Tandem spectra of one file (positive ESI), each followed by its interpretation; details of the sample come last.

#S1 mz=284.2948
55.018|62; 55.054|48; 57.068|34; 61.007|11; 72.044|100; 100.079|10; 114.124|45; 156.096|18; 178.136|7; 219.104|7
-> Tentative composition C18H38NO+. RT = 3.1 min.
Peaks:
m/z 55.018 C3H3O+
m/z 55.054 C4H7+
m/z 57.068 C4H9+
m/z 72.044 C3H6NO+

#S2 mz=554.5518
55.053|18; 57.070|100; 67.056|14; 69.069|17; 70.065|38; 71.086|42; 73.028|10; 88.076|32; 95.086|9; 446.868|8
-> Tentative composition C35H72NO3+. RT = 3.1 min.
Peaks:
m/z 55.053 C4H7+
m/z 57.070 C4H9+
m/z 69.069 C5H9+
m/z 71.086 C5H11+
m/z 73.028 C3H5O2+
m/z 95.086 C7H11+

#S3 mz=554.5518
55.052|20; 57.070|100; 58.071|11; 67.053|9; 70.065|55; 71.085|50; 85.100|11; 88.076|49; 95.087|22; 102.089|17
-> Tentative composition C35H72NO3+. RT = 3.2 min.
Peaks:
m/z 57.070 C4H9+
m/z 67.053 C5H7+
m/z 71.085 C5H11+
m/z 85.100 C6H13+
m/z 95.087 C7H11+

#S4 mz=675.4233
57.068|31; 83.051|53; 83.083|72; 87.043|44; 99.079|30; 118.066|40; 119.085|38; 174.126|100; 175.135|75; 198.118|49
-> By mass alone: 119.085 C9H11+, 87.043 C4H7O2+. RT = 3.2 min

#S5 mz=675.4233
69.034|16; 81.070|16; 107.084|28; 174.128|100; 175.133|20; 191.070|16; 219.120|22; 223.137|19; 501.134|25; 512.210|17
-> Unknown. RT = 3.2 min

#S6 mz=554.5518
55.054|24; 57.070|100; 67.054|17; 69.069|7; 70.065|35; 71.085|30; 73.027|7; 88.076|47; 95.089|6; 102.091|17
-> Tentative composition C35H72NO3+. RT = 3.2 min.
Peaks:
m/z 55.054 C4H7+
m/z 57.070 C4H9+
m/z 67.054 C5H7+
m/z 69.069 C5H9+
m/z 71.085 C5H11+
m/z 73.027 C3H5O2+

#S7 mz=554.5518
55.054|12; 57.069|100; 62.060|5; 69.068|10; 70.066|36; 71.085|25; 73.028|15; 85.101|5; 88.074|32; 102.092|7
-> Tentative composition C35H72NO3+. RT = 3.2 min.
Peaks:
m/z 55.054 C4H7+
m/z 57.069 C4H9+
m/z 69.068 C5H9+
m/z 71.085 C5H11+
m/z 73.028 C3H5O2+
m/z 85.101 C6H13+

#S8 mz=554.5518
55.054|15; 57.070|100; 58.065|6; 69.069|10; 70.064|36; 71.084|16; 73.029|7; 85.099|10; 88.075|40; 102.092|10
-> Tentative composition C35H72NO3+. RT = 3.2 min.
Peaks:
m/z 55.054 C4H7+
m/z 57.070 C4H9+
m/z 69.069 C5H9+
m/z 71.084 C5H11+
m/z 73.029 C3H5O2+
m/z 85.099 C6H13+

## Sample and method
Source: Antarctic bacteria
Mass spectrometer: Agilent QTOF
Medium: CGA
Treatment: lipopolysaccharide (LPS)
Title: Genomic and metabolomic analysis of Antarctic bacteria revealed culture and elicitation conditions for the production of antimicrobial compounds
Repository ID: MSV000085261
